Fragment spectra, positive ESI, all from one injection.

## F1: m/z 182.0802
(180.089 18)  (163.062 23)  (138.068 56)  (137.084 18)  (135.032 17)  (126.093 100)(C7H12NO+ (C2O2 lost))  (122.060 21)(C7H8NO+ (C2H4O2 lost))  (110.072 24)  (110.034 20)  (98.060 56)(C5H8NO+ (C4H4O2 lost))
Annotation: Likely formula C9H11NO3 ([M+H]+, ion C9H12NO3+). A better scan would help confirm this. Retention 0.6 min.

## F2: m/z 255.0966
(175.125 23)  (158.100 11)  (148.114 100)(C10H14N+ (CHNO5 lost))  (133.089 13)  (130.051 48)(C5H8NO3+ (C6H7NO2 lost))  (121.030 17)(C7H5O2+ (C4H10N2O3 lost))  (120.081 13)(C8H10N+ (C3H5NO5 lost))  (109.030 10)(C6H5O2+ (C5H10N2O3 lost))  (84.081 12)(C5H10N+ (C6H5NO5 lost))  (84.045 23)(C4H6NO+ (C7H9NO4 lost))
Annotation: Ion formula C11H15N2O5+; adduct and structure open. Class: Carboxylic acids and derivatives. A better scan would help confirm this. Retention 0.6 min.

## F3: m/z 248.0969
(153.056 14)(C8H9O3+ (C2H9NOS lost))  (137.061 17)(C8H9O2+ (C2H9NO2S lost))  (135.044 46)(C8H7O2+ (C2H11NO2S lost))  (132.044 13)  (126.094 12)  (125.060 15)(C7H9O2+ (C3H9NO2S lost))  (107.049 100)(C7H7O+ (C3H11NO3S lost))  (86.098 39)  (83.049 12)(C5H7O+ (C5H11NO3S lost))  (79.054 23)(C6H7+ (C4H11NO4S lost))
Annotation: Best ion formula, uncertain: C10H18NO4S+. Retention 0.7 min.

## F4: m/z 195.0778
(150.105 8)  (140.048 3)  (137.058 2)  (135.046 4)  (122.032 7)  (121.030 66)(C7H5O2+ (C2H6N2O lost))  (120.045 100)(C7H6NO+ (*C(=O)c1ccc(N)cc1))  (111.046 5)(C6H7O2+ (C3H4N2O lost))  (92.050 33)(C6H6N+ (*c1ccc(N)cc1))  (65.039 5)(C5H5+ (C4H6N2O3 lost))
Annotation: Likely 4-Aminohippuric acid, Nc1ccc(C(=O)NCC(=O)O)cc1 (C9H10N2O3, [M+H]+). Class: Benzene and substituted derivatives. Retention 0.7 min.
Ranked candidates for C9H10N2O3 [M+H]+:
  4-Aminohippuric acid, Nc1ccc(C(=O)NCC(=O)O)cc1 0.80
  not listed 0.20

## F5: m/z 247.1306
(203.026 20)  (155.120 23)(C8H15N2O+ (C2H4O4 lost))  (135.046 22)(C8H7O2+ (C2H12N2O3 lost))  (132.104 22)(C6H14NO2+ (C4H5NO3 lost))  (126.092 21)(C7H12NO+ (C3H7NO4 lost))  (107.050 80)(C7H7O+ (C3H12N2O4 lost))  (86.097 100)(C5H12N+ (C5H7NO5 lost))  (83.050 19)(C5H7O+ (C5H12N2O4 lost))  (79.055 24)(C6H7+ (C4H12N2O5 lost))  (74.025 30)(C2H4NO2+ (C8H15NO3 lost))
Annotation: Likely formula C10H18N2O5 ([M+H]+, ion C10H19N2O5+). Retention 0.7 min.

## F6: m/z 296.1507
(296.150 16)(C15H22NO5+ precursor)  (244.052 13)  (237.077 12)(C12H13O5+ (C3H9N lost))  (208.032 12)  (179.121 28)  (150.078 49)(C5H12NO4+ (C10H10O lost))  (144.104 11)(C7H14NO2+ (C8H8O3 lost))  (107.050 46)(C7H7O+ (C8H15NO4 lost))  (100.077 39)(C5H10NO+ (C10H12O4 lost))  (85.028 100)(C4H5O2+)
Annotation: Likely formula C15H21NO5 ([M+H]+, ion C15H22NO5+). Retention 0.7 min.

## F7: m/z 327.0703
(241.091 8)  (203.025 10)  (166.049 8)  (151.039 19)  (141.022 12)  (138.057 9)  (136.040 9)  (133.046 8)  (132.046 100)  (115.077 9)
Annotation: Best ion formula, uncertain: C12H16NaO9+. This ion alone may not settle the call. Some main peaks are unassigned, so the spectrum may be mixed. Retention 0.7 min.

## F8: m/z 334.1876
(334.190 14)(C15H28NO7+ precursor)  (250.942 9)  (203.027 8)  (202.069 9)  (150.064 15)  (149.061 100)(C9H9O2+ (C6H19NO5 lost))  (143.018 18)(C2H7O7+ (C13H21N lost))  (141.014 19)  (137.063 17)  (105.035 27)(C7H5O+)
Annotation: Ion formula C15H28NO7+; adduct and structure open. A better scan would help confirm this. Retention 0.8 min.

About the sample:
Organism: Homo sapiens
Mass spectrometer: impact
This injection: material: Urine; clinical group: type 1 diabetes; method: C18 RP-UHPLC, positive mode, Bruker Maxis Impact
Dataset: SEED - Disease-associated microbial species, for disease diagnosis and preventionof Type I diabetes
